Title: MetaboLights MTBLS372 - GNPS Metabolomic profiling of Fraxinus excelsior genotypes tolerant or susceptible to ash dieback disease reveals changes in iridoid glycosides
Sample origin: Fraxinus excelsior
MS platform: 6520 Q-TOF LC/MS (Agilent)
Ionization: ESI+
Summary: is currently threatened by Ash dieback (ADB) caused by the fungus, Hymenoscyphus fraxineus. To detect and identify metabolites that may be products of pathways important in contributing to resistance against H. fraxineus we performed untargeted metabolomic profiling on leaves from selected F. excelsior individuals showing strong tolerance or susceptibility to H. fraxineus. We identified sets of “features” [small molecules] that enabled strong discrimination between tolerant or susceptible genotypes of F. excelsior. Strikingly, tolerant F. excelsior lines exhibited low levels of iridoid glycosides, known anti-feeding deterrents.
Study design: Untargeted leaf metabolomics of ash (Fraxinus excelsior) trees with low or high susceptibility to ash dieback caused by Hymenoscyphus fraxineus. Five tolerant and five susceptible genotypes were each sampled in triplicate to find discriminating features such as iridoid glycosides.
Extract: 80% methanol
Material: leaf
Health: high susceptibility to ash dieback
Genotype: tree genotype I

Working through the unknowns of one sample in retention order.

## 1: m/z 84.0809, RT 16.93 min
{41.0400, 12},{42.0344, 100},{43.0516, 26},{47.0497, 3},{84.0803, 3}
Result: Best ion formula, uncertain: C5H10N+. This ion alone may not settle the call.
Annotated peaks: 84.0803 C5H10N+ (precursor); 42.0344 C2H4N+ (loss of C3H6)

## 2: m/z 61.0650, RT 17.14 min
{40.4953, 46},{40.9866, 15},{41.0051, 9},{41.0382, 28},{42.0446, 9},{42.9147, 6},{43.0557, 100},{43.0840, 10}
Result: Ion formula C3H9O+; adduct and structure open. A better scan would help confirm this.

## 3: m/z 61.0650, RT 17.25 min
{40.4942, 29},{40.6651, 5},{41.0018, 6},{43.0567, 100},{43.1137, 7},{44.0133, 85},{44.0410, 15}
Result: Ion formula C3H9O+; adduct and structure open. A better scan would help confirm this.

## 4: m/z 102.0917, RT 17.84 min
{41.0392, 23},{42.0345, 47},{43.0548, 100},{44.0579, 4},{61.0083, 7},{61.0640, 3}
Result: Best ion formula, uncertain: C5H12NO+.
Annotated peaks: 43.0548 C3H7+ (loss of C2H5NO); 42.0345 C2H4N+ (loss of C3H8O); 41.0392 C3H5+ (loss of C2H7NO)

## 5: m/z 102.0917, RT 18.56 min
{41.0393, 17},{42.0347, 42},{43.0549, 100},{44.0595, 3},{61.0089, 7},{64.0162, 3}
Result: Best ion formula, uncertain: C5H12NO+.
Annotated peaks: 43.0549 C3H7+ (loss of C2H5NO); 42.0347 C2H4N+ (loss of C3H8O); 41.0393 C3H5+ (loss of C2H7NO)

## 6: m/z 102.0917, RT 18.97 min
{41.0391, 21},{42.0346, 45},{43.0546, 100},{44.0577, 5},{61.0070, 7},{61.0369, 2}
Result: Best ion formula, uncertain: C5H12NO+.
Annotated peaks: 43.0546 C3H7+ (loss of C2H5NO); 42.0346 C2H4N+ (loss of C3H8O); 41.0391 C3H5+ (loss of C2H7NO)

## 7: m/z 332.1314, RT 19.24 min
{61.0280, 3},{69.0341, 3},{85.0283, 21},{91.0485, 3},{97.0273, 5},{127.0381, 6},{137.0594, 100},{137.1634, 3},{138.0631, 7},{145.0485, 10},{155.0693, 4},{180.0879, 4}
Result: Ion C14H22NO8+, likely [M+NH4]+ of C14H18O8; structure open.
Annotated peaks: 145.0485 C6H9O4+ (loss of C8H13NO4); 137.0594 C8H9O2+ (loss of C6H13NO6); 127.0381 C6H7O3+; 97.0273 C5H5O2+; 85.0283 C4H5O2+

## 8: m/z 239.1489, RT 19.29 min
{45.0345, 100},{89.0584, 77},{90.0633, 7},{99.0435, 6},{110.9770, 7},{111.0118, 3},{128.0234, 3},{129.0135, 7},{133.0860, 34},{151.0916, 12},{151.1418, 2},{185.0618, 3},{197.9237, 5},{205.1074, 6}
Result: Best ion formula, uncertain: C10H23O6+. This ion alone may not settle the call.

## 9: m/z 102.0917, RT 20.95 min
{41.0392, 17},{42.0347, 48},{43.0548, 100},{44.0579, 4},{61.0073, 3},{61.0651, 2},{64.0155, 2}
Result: Best ion formula, uncertain: C5H12NO+.
Annotated peaks: 43.0548 C3H7+ (loss of C2H5NO); 42.0347 C2H4N+ (loss of C3H8O); 41.0392 C3H5+ (loss of C2H7NO)

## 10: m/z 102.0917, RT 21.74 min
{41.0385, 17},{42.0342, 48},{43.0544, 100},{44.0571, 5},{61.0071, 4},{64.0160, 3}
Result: Best ion formula, uncertain: C5H12NO+.
Annotated peaks: 43.0544 C3H7+ (loss of C2H5NO); 42.0342 C2H4N+ (loss of C3H8O); 41.0385 C3H5+ (loss of C2H7NO)

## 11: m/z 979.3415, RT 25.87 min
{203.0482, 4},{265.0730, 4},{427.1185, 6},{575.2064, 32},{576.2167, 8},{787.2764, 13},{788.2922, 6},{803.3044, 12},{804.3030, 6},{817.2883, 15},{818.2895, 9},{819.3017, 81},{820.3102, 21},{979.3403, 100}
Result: Best ion formula, uncertain: C44H60NaO23+.
Annotated peaks: 979.3403 C44H60NaO23+ (precursor); 818.2895 C38H51NaO18+•; 803.3044 C38H52NaO17+ (loss of C6H8O6)

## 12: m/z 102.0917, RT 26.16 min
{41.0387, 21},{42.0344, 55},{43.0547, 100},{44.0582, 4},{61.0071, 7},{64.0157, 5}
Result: Best ion formula, uncertain: C5H12NO+.
Annotated peaks: 43.0547 C3H7+ (loss of C2H5NO); 42.0344 C2H4N+ (loss of C3H8O); 41.0387 C3H5+ (loss of C2H7NO)

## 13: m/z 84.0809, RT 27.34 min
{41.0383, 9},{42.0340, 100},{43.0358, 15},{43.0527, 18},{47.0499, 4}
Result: Ion C5H10N+, likely [M+H]+ of C5H9N; structure open. Likely class: Organonitrogen compounds.
Annotated peaks: 42.0340 C2H4N+ (loss of C3H6); 41.0383 C3H5+ (loss of C2H5N)
Structure candidates for C5H9N [M+H]+, most likely first: Isovaleronitrile, CC(C)CC#N 16%; something else 84%

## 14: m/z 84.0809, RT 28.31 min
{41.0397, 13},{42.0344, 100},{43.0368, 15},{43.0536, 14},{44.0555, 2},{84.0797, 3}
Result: Ion C5H10N+, likely [M+H]+ of C5H9N; structure open. Likely class: Organonitrogen compounds.
Annotated peaks: 84.0797 C5H10N+ (precursor); 43.0536 C3H7+ (loss of C2H3N); 42.0344 C2H4N+ (loss of C3H6)
Structure candidates for C5H9N [M+H]+, most likely first: Isovaleronitrile, CC(C)CC#N 16%; something else 84%

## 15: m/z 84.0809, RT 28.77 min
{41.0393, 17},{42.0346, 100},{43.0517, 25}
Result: Ion C5H10N+, likely [M+H]+ of C5H9N; structure open.
Annotated peaks: 42.0346 C2H4N+ (loss of C3H6); 41.0393 C3H5+ (loss of C2H5N)
Structure candidates for C5H9N [M+H]+, most likely first: Isovaleronitrile, CC(C)CC#N 16%; something else 84%

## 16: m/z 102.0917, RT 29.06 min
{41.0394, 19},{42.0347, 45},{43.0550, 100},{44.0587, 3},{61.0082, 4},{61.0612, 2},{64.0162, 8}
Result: Best ion formula, uncertain: C5H12NO+.
Annotated peaks: 43.0550 C3H7+ (loss of C2H5NO); 42.0347 C2H4N+ (loss of C3H8O); 41.0394 C3H5+ (loss of C2H7NO)

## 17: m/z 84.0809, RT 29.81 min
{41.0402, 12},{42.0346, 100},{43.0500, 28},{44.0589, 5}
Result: Best ion formula, uncertain: C5H10N+. This ion alone may not settle the call.
Annotated peaks: 42.0346 C2H4N+ (loss of C3H6)

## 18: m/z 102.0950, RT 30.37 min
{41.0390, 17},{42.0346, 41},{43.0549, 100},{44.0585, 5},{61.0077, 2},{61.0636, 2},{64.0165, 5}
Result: No annotation.

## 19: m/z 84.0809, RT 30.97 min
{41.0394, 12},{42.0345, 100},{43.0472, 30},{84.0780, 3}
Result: Ion C5H10N+, likely [M+H]+ of C5H9N; structure open. Likely class: Organonitrogen compounds.
Annotated peaks: 42.0345 C2H4N+ (loss of C3H6); 41.0394 C3H5+ (loss of C2H5N)
Structure candidates for C5H9N [M+H]+, most likely first: Isovaleronitrile, CC(C)CC#N 15%; something else 85%

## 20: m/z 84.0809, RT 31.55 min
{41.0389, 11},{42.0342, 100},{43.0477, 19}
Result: Ion C5H10N+, likely [M+H]+ of C5H9N; structure open. Likely class: Organonitrogen compounds.
Annotated peaks: 42.0342 C2H4N+ (loss of C3H6); 41.0389 C3H5+ (loss of C2H5N)
Structure candidates for C5H9N [M+H]+, most likely first: Isovaleronitrile, CC(C)CC#N 16%; something else 84%

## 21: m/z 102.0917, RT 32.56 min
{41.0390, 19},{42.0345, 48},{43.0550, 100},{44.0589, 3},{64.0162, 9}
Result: Best ion formula, uncertain: C5H12NO+.
Annotated peaks: 43.0550 C3H7+ (loss of C2H5NO); 42.0345 C2H4N+ (loss of C3H8O); 41.0390 C3H5+ (loss of C2H7NO)
